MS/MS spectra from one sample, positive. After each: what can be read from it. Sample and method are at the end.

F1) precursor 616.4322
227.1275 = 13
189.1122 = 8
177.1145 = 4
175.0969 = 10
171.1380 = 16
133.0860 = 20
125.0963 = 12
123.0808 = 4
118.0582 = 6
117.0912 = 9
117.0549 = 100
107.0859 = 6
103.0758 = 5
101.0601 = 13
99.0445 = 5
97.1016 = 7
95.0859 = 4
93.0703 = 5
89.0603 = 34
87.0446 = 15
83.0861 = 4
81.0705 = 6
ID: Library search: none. Tentative formulas, best first: C33H63NO7P+ (score 0.30, explains 96%). Fragments with one fitting formula: 171.1380 C10H19O2+, 125.0963 C8H13O+, 117.0912 C6H13O2+, 117.0549 C5H9O3+, 107.0859 C8H11+, 103.0758 C5H11O2+, 101.0601 C5H9O2+, 97.1016 C7H13+, 89.0603 C4H9O2+, 87.0446 C4H7O2+, 81.0705 C6H9+. Often a marker: 89.0603 (polyethylene glycol unit); isomers are possible. It comes off at 4.4 min.

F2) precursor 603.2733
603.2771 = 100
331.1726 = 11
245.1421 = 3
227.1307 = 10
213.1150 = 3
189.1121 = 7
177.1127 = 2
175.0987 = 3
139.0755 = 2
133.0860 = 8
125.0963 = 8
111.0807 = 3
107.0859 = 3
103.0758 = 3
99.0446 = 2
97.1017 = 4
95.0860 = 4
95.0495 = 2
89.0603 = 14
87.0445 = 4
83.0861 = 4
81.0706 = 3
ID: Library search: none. No formula scored well. Fragments with one fitting formula: 125.0963 C8H13O+, 111.0807 C7H11O+, 107.0859 C8H11+, 103.0758 C5H11O2+, 99.0446 C5H7O2+, 97.1017 C7H13+, 95.0860 C7H11+, 95.0495 C6H7O+, 89.0603 C4H9O2+, 87.0445 C4H7O2+, 83.0861 C6H11+, 81.0706 C6H9+. Often a marker: 89.0603 (polyethylene glycol unit); isomers are possible. It comes off at 4.4 min.

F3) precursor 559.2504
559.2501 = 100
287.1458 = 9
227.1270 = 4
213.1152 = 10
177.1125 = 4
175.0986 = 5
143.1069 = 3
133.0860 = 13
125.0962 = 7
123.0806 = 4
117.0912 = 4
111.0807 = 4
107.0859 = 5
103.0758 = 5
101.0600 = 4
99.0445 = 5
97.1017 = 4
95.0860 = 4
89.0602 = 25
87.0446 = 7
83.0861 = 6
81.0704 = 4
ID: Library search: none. No formula scored well. Fragments with one fitting formula: 143.1069 C8H15O2+, 125.0962 C8H13O+, 123.0806 C8H11O+, 117.0912 C6H13O2+, 111.0807 C7H11O+, 107.0859 C8H11+, 103.0758 C5H11O2+, 101.0600 C5H9O2+, 99.0445 C5H7O2+, 97.1017 C7H13+, 95.0860 C7H11+, 89.0602 C4H9O2+, 87.0446 C4H7O2+, 83.0861 C6H11+, 81.0704 C6H9+. Often a marker: 89.0602 (polyethylene glycol unit); isomers are possible. It comes off at 4.4 min.

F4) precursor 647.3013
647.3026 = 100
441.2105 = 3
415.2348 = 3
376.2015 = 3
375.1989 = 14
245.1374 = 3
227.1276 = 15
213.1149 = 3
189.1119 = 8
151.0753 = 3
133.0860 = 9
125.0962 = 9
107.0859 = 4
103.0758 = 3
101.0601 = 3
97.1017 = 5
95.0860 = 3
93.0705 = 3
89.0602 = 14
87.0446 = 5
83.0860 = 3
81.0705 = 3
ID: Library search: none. No formula scored well. Fragments with one fitting formula: 125.0962 C8H13O+, 107.0859 C8H11+, 103.0758 C5H11O2+, 101.0601 C5H9O2+, 97.1017 C7H13+, 95.0860 C7H11+, 93.0705 C7H9+, 89.0602 C4H9O2+, 87.0446 C4H7O2+, 83.0860 C6H11+, 81.0705 C6H9+. Often a marker: 89.0602 (polyethylene glycol unit); isomers are possible. It comes off at 4.4 min.

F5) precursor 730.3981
730.3983 = 2 <C36H60NO14+ precursor>
713.3754 = 3
343.1537 = 7 <C20H23O5+>
300.1310 = 22
299.1277 = 100 <C18H19O4+>
239.1182 = 3
227.1263 = 2
196.0876 = 3
177.1122 = 11
161.0961 = 4 <C11H13O+>
136.0839 = 3
135.0805 = 35
134.0889 = 2
133.0860 = 37
125.0962 = 2
121.0650 = 4 <C8H9O+>
121.0286 = 3
117.0913 = 2
107.0494 = 3
90.0634 = 2
89.0603 = 52 <C4H9O2+>
87.0446 = 7 <C4H7O2+>
ID: Best ion formula, uncertain: C36H60NO14+. (p = 0.51). It comes off at 4.4 min.
Chance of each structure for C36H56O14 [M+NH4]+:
- CC(C)(c1ccc(O)cc1)c1ccc(OC(=O)OCCOCCOCCOCCOCCOCCOCCOCCOCCOCCO)cc1 (in silico), p=10%
- other, p=90%

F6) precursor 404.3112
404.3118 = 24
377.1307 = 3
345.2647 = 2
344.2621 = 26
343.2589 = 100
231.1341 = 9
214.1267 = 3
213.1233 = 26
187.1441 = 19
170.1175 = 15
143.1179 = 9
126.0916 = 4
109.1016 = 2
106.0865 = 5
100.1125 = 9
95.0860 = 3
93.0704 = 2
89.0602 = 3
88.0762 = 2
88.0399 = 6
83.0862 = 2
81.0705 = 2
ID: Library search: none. Tentative formulas, best first: C20H42N3O5+ (score 0.32, explains 85%). Fragments with one fitting formula: 143.1179 C7H15N2O+, 100.1125 C6H14N+, 88.0399 C3H6NO2+. It comes off at 4.4 min.

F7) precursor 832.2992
710.2308 = 2
709.2123 = 4
517.1703 = 3
474.1472 = 9
473.1438 = 32 <C24H25O10+>
447.3536 = 2
325.1290 = 3
282.1050 = 4
281.1019 = 25 <C14H17O6+>
238.0827 = 3
237.0757 = 23 <C12H13O5+>
194.0529 = 5
193.0496 = 56 <C10H9O4+>
177.1124 = 4
150.0267 = 8
149.0234 = 100 <C8H5O3+>
133.0861 = 13
107.0870 = 2
89.0602 = 45 <C4H9O2+>
87.0446 = 3
83.0504 = 2
81.0348 = 2
ID: C40H50NO18+; most likely C40H46O18 as [M+NH4]+. No structure assigned. (p = 0.82). It comes off at 4.4 min.
Chance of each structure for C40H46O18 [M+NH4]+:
- O=C(OCCOCCO)c1ccc(C(=O)OCCOCCOC(=O)c2ccc(C(=O)OCCOCCOC(=O)c3ccc(C(=O)OCCOCCO)cc3)cc2)cc1, p=10%
- O=C(OCCOCCO)c1ccccc1C(=O)OCCOCCOC(=O)c1ccccc1C(=O)OCCOCCOC(=O)c1ccccc1C(=O)OCCOCCO (in silico), p=6%
- O=C(OCCOCCOCCO)c1ccccc1C(=O)OCCOC(=O)c1ccccc1C(=O)OCCOC(=O)c1ccccc1C(=O)OCCOCCOCCO (in silico), p=3%
- other, p=81%

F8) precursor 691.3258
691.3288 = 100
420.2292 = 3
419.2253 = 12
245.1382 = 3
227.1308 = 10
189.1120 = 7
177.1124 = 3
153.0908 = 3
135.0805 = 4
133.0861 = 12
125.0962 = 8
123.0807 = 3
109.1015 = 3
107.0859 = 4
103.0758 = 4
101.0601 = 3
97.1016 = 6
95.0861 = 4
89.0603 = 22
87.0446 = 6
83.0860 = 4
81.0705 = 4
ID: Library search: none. Tentative formulas, best first: C35H51N2O10S+ (score 0.22, explains 100%). Fragments with one fitting formula: 125.0962 C8H13O+, 123.0807 C8H11O+, 109.1015 C8H13+, 107.0859 C8H11+, 103.0758 C5H11O2+, 101.0601 C5H9O2+, 97.1016 C7H13+, 95.0861 C7H11+, 89.0603 C4H9O2+, 87.0446 C4H7O2+, 83.0860 C6H11+, 81.0705 C6H9+. Often a marker: 89.0603 (polyethylene glycol unit); isomers are possible. It comes off at 4.4 min.

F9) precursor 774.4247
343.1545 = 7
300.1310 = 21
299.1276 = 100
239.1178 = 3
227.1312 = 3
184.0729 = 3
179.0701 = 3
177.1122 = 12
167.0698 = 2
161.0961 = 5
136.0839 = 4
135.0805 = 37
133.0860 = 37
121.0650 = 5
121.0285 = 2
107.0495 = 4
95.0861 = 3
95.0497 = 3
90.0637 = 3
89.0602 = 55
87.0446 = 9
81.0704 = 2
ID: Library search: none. No formula scored well. Fragments with one fitting formula: 89.0602 C4H9O2+, 87.0446 C4H7O2+. Often a marker: 89.0602 (polyethylene glycol unit); isomers are possible. It comes off at 4.4 min.

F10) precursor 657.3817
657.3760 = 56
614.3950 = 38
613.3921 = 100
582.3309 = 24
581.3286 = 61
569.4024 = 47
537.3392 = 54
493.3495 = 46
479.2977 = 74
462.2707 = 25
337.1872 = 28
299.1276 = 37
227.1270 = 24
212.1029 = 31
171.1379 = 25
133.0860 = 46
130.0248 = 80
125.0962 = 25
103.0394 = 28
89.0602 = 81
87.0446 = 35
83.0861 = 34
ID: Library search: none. No formula scored well. Losses from the precursor: CO2 to 613.3921. Fragments with one fitting formula: 125.0962 C8H13O+, 103.0394 C4H7O3+, 89.0602 C4H9O2+, 87.0446 C4H7O2+, 83.0861 C6H11+. Often a marker: 89.0602 (polyethylene glycol unit); isomers are possible. It comes off at 4.4 min.

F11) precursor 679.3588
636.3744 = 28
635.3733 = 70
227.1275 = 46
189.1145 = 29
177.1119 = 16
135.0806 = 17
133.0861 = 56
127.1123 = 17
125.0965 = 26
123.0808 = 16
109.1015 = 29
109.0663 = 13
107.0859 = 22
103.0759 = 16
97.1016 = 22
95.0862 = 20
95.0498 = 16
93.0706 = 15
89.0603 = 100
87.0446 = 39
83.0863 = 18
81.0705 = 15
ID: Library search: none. No formula scored well. Fragments with one fitting formula: 127.1123 C8H15O+, 125.0965 C8H13O+, 123.0808 C8H11O+, 109.1015 C8H13+, 107.0859 C8H11+, 103.0759 C5H11O2+, 97.1016 C7H13+, 95.0862 C7H11+, 95.0498 C6H7O+, 93.0706 C7H9+, 89.0603 C4H9O2+, 87.0446 C4H7O2+, 83.0863 C6H11+, 81.0705 C6H9+. Often a marker: 89.0603 (polyethylene glycol unit); isomers are possible. It comes off at 4.4 min.

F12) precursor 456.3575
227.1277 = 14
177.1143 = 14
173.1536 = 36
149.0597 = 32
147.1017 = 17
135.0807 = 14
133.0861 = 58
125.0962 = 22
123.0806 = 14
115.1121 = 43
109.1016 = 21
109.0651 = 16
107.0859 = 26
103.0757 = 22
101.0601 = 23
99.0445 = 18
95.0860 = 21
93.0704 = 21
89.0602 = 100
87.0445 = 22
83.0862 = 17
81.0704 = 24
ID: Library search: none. No formula scored well. Fragments with one fitting formula: 147.1017 C7H15O3+, 125.0962 C8H13O+, 123.0806 C8H11O+, 115.1121 C7H15O+, 109.1016 C8H13+, 109.0651 C7H9O+, 107.0859 C8H11+, 103.0757 C5H11O2+, 101.0601 C5H9O2+, 99.0445 C5H7O2+, 95.0860 C7H11+, 93.0704 C7H9+, 89.0602 C4H9O2+, 87.0445 C4H7O2+, 83.0862 C6H11+, 81.0704 C6H9+. Often a marker: 89.0602 (polyethylene glycol unit); isomers are possible. It comes off at 4.4 min.

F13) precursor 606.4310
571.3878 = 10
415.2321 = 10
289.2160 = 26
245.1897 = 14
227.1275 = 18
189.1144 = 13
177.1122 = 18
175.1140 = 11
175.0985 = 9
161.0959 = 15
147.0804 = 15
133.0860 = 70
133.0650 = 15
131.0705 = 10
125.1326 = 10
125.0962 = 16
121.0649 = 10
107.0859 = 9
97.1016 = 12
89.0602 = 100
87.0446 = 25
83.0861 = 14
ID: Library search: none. No formula scored well. Fragments with one fitting formula: 131.0705 C6H11O3+, 125.1326 C9H17+, 125.0962 C8H13O+, 121.0649 C8H9O+, 107.0859 C8H11+, 97.1016 C7H13+, 89.0602 C4H9O2+, 87.0446 C4H7O2+, 83.0861 C6H11+. Often a marker: 89.0602 (polyethylene glycol unit); isomers are possible. It comes off at 4.5 min.

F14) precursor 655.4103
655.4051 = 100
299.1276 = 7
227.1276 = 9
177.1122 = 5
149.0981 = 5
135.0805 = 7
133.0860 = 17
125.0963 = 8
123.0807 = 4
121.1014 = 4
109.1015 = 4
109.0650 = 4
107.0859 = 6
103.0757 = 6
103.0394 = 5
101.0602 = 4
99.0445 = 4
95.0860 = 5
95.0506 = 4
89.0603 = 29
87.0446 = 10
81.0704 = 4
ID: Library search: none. No formula scored well. Fragments with one fitting formula: 125.0963 C8H13O+, 123.0807 C8H11O+, 121.1014 C9H13+, 109.1015 C8H13+, 109.0650 C7H9O+, 107.0859 C8H11+, 103.0757 C5H11O2+, 103.0394 C4H7O3+, 101.0602 C5H9O2+, 99.0445 C5H7O2+, 95.0860 C7H11+, 89.0603 C4H9O2+, 87.0446 C4H7O2+, 81.0704 C6H9+. Often a marker: 89.0603 (polyethylene glycol unit); isomers are possible. It comes off at 4.5 min.

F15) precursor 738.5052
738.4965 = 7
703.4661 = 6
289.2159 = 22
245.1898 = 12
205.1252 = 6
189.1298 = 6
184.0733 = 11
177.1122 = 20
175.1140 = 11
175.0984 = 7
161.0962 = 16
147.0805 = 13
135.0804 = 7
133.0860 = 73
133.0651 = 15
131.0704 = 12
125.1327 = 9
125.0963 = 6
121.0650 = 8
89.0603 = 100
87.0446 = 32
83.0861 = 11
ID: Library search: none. No formula scored well. Fragments with one fitting formula: 131.0704 C6H11O3+, 125.1327 C9H17+, 125.0963 C8H13O+, 121.0650 C8H9O+, 89.0603 C4H9O2+, 87.0446 C4H7O2+, 83.0861 C6H11+. Often a marker: 89.0603 (polyethylene glycol unit); isomers are possible. It comes off at 4.5 min.

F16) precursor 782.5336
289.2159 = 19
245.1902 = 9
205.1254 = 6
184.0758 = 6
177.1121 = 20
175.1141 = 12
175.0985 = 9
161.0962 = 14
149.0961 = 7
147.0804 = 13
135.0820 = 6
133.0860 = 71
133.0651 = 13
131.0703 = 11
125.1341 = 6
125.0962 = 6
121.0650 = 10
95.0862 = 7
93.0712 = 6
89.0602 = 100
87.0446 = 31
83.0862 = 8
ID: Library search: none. No formula scored well. Fragments with one fitting formula: 149.0961 C10H13O+, 131.0703 C6H11O3+, 125.0962 C8H13O+, 121.0650 C8H9O+, 95.0862 C7H11+, 89.0602 C4H9O2+, 87.0446 C4H7O2+, 83.0862 C6H11+. Often a marker: 89.0602 (polyethylene glycol unit); isomers are possible. It comes off at 4.5 min.

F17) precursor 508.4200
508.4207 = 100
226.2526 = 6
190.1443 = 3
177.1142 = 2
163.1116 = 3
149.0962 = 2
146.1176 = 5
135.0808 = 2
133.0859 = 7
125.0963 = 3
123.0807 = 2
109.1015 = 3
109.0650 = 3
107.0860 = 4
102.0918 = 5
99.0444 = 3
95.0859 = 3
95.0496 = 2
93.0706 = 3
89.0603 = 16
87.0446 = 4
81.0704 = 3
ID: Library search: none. Tentative formulas, best first: C27H58NO7+ (score 0.81, explains 96%). Assuming C27H58NO7+: fragment formulas: 226.2526 C15H32N+, 190.1443 C9H20NO3+, 163.1116 C11H15O+, 149.0962 C10H13O+, 125.0963 C8H13O+, 123.0807 C8H11O+, 109.1015 C8H13+, 109.0650 C7H9O+, 107.0860 C8H11+, 99.0444 C5H7O2+, 95.0859 C7H11+, 95.0496 C6H7O+, 93.0706 C7H9+, 87.0446 C4H7O2+, 81.0704 C6H9+. It comes off at 4.6 min.

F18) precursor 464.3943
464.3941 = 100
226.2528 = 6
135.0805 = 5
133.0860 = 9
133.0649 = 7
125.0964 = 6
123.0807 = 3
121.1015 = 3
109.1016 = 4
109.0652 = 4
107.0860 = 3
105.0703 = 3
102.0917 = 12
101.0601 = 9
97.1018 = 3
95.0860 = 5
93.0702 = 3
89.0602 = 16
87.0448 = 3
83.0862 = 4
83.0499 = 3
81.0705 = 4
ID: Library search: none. Tentative formulas, best first: C25H54NO6+ (score 0.84, explains 100%). Assuming C25H54NO6+: main product ions: 226.2528 C15H32N+, 133.0649 C9H9O+, 125.0964 C8H13O+, 123.0807 C8H11O+, 121.1015 C9H13+, 109.1016 C8H13+, 109.0652 C7H9O+, 107.0860 C8H11+, 105.0703 C8H9+, 101.0601 C5H9O2+, 97.1018 C7H13+, 95.0860 C7H11+, 93.0702 C7H9+, 87.0448 C4H7O2+, 83.0862 C6H11+, 83.0499 C5H7O+, 81.0705 C6H9+. It comes off at 4.6 min.

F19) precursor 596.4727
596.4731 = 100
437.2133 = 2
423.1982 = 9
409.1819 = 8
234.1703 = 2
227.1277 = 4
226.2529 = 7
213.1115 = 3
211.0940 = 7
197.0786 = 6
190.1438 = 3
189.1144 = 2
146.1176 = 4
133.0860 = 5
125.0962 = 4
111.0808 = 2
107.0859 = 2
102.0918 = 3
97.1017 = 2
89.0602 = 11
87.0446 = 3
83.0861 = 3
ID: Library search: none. No formula scored well. Fragments with one fitting formula: 146.1176 C7H16NO2+, 125.0962 C8H13O+, 111.0808 C7H11O+, 107.0859 C8H11+, 102.0918 C5H12NO+, 97.1017 C7H13+, 89.0602 C4H9O2+, 87.0446 C4H7O2+, 83.0861 C6H11+. Often a marker: 89.0602 (polyethylene glycol unit); isomers are possible. It comes off at 4.6 min.

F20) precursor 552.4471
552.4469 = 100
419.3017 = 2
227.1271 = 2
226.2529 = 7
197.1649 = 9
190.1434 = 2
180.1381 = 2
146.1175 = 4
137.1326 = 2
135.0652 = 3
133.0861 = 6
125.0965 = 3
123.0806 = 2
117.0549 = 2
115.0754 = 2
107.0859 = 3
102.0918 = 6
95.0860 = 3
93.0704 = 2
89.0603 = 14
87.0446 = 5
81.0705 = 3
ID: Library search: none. No formula scored well. Fragments with one fitting formula: 146.1175 C7H16NO2+, 137.1326 C10H17+, 125.0965 C8H13O+, 123.0806 C8H11O+, 117.0549 C5H9O3+, 115.0754 C6H11O2+, 107.0859 C8H11+, 102.0918 C5H12NO+, 95.0860 C7H11+, 93.0704 C7H9+, 89.0603 C4H9O2+, 87.0446 C4H7O2+, 81.0705 C6H9+. Often a marker: 89.0603 (polyethylene glycol unit); isomers are possible. It comes off at 4.6 min.

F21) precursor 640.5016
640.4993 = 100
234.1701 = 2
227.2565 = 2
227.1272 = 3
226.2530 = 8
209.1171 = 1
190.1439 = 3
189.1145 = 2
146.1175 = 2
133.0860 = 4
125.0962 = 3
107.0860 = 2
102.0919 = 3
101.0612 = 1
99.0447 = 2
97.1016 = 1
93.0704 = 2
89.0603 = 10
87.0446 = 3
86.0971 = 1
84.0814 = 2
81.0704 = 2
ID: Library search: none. No formula scored well. Fragments with one fitting formula: 146.1175 C7H16NO2+, 125.0962 C8H13O+, 107.0860 C8H11+, 102.0919 C5H12NO+, 99.0447 C5H7O2+, 97.1016 C7H13+, 93.0704 C7H9+, 89.0603 C4H9O2+, 87.0446 C4H7O2+, 86.0971 C5H12N+, 84.0814 C5H10N+, 81.0704 C6H9+. Often a marker: 89.0603 (polyethylene glycol unit), 84.0814 (lysine or pipecolate immonium); isomers are possible. It comes off at 4.6 min.

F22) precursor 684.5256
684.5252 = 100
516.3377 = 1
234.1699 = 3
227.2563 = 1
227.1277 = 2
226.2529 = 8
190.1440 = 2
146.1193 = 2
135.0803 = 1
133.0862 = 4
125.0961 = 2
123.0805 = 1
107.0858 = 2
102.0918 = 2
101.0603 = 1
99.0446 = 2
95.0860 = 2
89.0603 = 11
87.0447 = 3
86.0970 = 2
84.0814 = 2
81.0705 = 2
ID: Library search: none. Tentative formulas, best first: C35H74NO11+ (score 0.25, explains 92%). Fragments with one fitting formula: 125.0961 C8H13O+, 123.0805 C8H11O+, 107.0858 C8H11+, 102.0918 C5H12NO+, 101.0603 C5H9O2+, 99.0446 C5H7O2+, 95.0860 C7H11+, 89.0603 C4H9O2+, 87.0447 C4H7O2+, 86.0970 C5H12N+, 84.0814 C5H10N+, 81.0705 C6H9+. Often a marker: 89.0603 (polyethylene glycol unit), 86.0970 (leucine or isoleucine immonium); isomers are possible. It comes off at 4.6 min.

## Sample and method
Source given for the study: environmental samples
Acquired on: Q Exactive
Preparation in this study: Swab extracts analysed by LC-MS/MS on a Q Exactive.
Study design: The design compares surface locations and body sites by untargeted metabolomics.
Run details: material: car surface swab; area: back
Study: MS Human habitat Group 3
